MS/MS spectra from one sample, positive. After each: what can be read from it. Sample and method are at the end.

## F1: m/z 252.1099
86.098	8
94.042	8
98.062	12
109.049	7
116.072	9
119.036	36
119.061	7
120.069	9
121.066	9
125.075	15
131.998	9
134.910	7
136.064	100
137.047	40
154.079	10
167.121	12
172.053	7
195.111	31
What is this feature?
[M+H]+ of C10H13N5O3; best candidate, uncertain: Deoxyadenosine, Nc1ncnc2c1ncn2C1CC(O)C(CO)O1. Class: Purine nucleosides. Estimated probability 0.57. It comes off at 21 s.
Fragment ions: 116.072 C5H10NO2+ loss of C5H4N4O; 119.036 C5H3N4+ loss of C5H11NO3; 119.061 C7H7N2+ loss of C3H7N3O3
Candidates for C10H13N5O3 [M+H]+, with the chance of each: Deoxyadenosine, Nc1ncnc2c1ncn2C1CC(O)C(CO)O1 57%; cordycepin, Nc1ncnc2c1ncn2C1OC(CO)CC1O 9%; 5'-deoxyadenosine, CC1OC(n2cnc3c(N)ncnc32)C(O)C1O 6%; Oxetanocin A, Nc1ncnc2c1ncn2C1OC(CO)C1CO 4%; other 24%

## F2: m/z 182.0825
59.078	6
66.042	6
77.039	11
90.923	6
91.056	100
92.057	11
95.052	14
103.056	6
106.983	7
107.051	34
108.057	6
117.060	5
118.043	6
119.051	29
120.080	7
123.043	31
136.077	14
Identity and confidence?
Losses from the precursor: CH2O2 to 136.077, C2H5NO2 to 107.051. Fragments with one fitting formula: 77.039 C6H5+. It comes off at 23 s.

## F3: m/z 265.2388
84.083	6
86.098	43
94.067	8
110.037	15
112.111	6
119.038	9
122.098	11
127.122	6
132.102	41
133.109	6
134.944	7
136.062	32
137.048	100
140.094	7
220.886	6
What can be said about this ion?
Fragments with one fitting formula: 127.122 C7H15N2+, 112.111 C7H14N+. It comes off at 25 s.

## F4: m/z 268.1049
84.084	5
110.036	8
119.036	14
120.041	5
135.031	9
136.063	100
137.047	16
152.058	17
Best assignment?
[M+H]+ of C10H13N5O4; best candidate, uncertain: Adenosine, Nc1ncnc2c1ncn2C1OC(CO)C(O)C1O. Estimated probability 0.65. It comes off at 34 s.
Fragment ions: 135.031 C5H3N4O+ loss of C5H11NO3; 137.047 C5H5N4O+ loss of C5H9NO3
Candidates for C10H13N5O4 [M+H]+, with the chance of each: Adenosine, Nc1ncnc2c1ncn2C1OC(CO)C(O)C1O 65%; other 35%

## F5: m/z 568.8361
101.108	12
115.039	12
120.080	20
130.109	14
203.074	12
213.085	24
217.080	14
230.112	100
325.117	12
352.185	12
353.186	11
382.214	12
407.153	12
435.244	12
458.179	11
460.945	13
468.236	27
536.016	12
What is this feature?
Fragments with one fitting formula: 115.039 C5H7O3+, 101.108 C5H13N2+. It comes off at 224 s.

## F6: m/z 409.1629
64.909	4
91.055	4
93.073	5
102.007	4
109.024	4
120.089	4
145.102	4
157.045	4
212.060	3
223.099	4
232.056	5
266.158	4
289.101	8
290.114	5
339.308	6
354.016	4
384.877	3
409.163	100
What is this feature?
Ion formula probably C22H26NaO6+. This scan alone may not settle the call. It comes off at 337 s.

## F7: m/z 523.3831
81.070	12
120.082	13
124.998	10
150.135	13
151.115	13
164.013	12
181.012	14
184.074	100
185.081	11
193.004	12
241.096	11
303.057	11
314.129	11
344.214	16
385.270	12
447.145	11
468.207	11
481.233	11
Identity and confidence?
A weak lead: SM 21:0;O2, C26H55N2O6P, [M+H]+. This scan alone may not settle the call. Estimated probability 0.51. It comes off at 385 s.
Fragment ions: 81.070 C6H9+; 120.082 C8H10N+; 124.998 C4HN2O3+; 184.074 C5H15NO4P+; 385.270 C18H42O6P+ loss of C8H14N2

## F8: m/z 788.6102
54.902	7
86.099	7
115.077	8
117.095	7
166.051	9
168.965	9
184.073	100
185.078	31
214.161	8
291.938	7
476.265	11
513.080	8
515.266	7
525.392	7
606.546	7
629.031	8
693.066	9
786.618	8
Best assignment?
Likely the lipid PC 36:1 (C44H86NO8P, [M+H]+). This scan alone may not settle the call. Estimated probability 0.70. It comes off at 402 s.
Fragment ions: 166.051 C8H8NO3+; 184.073 C5H15NO4P+; 214.161 C15H20N+; 525.392 C27H58O7P+; 606.546 C38H72NO4+ loss of C6H15O4P

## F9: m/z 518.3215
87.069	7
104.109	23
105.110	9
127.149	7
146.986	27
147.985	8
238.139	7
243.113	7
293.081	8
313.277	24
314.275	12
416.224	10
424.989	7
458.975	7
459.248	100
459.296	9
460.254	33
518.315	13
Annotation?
Likely the lipid LPC 16:0 (C24H50NO7P, [M+Na]+). Estimated probability 0.86. It comes off at 404 s.
Fragment ions: 127.149 C9H19+; 459.248 C21H41NaO7P+ loss of C3H9N

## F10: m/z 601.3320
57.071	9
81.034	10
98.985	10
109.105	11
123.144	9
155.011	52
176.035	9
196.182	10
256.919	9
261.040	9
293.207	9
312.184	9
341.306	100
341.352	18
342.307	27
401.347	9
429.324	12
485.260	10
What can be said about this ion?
Likely the lipid LPI 18:0 (C27H53O12P, [M+H]+). Estimated probability 0.74. It comes off at 424 s.
Fragment ions: 57.071 C4H9+; 81.034 C5H5O+; 98.985 H4O4P+; 155.011 C3H8O5P+; 261.040 C13H9O6+; 341.306 C21H41O3+; 429.324 C24H45O6+ loss of C3H9O6P

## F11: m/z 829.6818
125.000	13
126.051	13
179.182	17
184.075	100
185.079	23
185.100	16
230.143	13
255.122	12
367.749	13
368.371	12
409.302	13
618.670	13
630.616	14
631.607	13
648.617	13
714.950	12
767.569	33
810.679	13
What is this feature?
Ion formula probably C47H94N2O7P+. This scan alone may not settle the call. Estimated probability 0.70. It comes off at 429 s.
Fragment ions: 125.000 C2H6O4P+; 630.616 C42H80NO2+ loss of C5H14NO5P

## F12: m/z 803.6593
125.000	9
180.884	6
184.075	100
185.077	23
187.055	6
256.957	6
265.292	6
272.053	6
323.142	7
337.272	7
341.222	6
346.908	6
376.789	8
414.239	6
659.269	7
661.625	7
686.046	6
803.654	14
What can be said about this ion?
Ion formula probably C45H92N2O7P+. This scan alone may not settle the call. Estimated probability 0.85. It comes off at 447 s.
Fragment ions: 125.000 C2H6O4P+; 803.654 C45H92N2O7P+ precursor

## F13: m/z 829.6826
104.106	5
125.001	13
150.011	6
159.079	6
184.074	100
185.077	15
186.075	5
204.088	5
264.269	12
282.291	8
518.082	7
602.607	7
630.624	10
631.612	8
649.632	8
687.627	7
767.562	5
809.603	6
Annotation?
Ion formula probably C47H94N2O7P+. Estimated probability 0.65. It comes off at 471 s.
Fragment ions: 104.106 C5H14NO+; 186.075 C8H12NO4+; 264.269 C18H34N+; 649.632 C46H81O+ loss of CH13N2O6P

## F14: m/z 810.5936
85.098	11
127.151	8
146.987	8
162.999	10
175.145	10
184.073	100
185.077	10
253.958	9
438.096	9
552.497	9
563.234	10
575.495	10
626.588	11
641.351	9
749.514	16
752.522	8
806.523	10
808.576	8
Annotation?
C46H85NO8P+; most likely C46H84NO8P as [M+H]+. No structure assigned. Class: Glycerophospholipids. This scan alone may not settle the call. Estimated probability 0.84. It comes off at 471 s.
Fragment ions: 184.073 C5H15NO4P+; 552.497 C34H66NO4+; 626.588 C42H76NO2+ loss of C4H9O6P; 752.522 C42H75NO8P+ loss of C4H10

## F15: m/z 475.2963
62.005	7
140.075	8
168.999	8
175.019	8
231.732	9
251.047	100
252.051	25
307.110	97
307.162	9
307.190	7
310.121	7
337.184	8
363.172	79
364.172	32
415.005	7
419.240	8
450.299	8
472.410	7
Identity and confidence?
[M+H]+ of C28H43O4P; best candidate, uncertain: bis(2,4-ditert-butylphenyl) hydrogen phosphate, CC(C)(C)c1ccc(OP(=O)(O)Oc2ccc(C(C)(C)C)cc2C(C)(C)C)c(C(C)(C)C)c1. Class: Organic phosphoric acids and derivatives. Estimated probability 0.66. It comes off at 496 s.
Fragment ions: 307.110 C16H20O4P+ loss of C12H24; 363.172 C20H28O4P+ loss of C8H16
Candidates for C28H43O4P [M+H]+, with the chance of each: bis(2,4-ditert-butylphenyl) hydrogen phosphate, CC(C)(C)c1ccc(OP(=O)(O)Oc2ccc(C(C)(C)C)cc2C(C)(C)C)c(C(C)(C)C)c1 66%; other 34%

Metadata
Species named by the depositors: Homo sapiens
Mass spectrometer: maXis
Preparation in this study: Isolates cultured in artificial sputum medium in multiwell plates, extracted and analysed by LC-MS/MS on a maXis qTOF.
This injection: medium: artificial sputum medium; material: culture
Data set: CF Strains ASM Media
Tags: Cystic Fibrosis, isolates, pathogen
MassIVE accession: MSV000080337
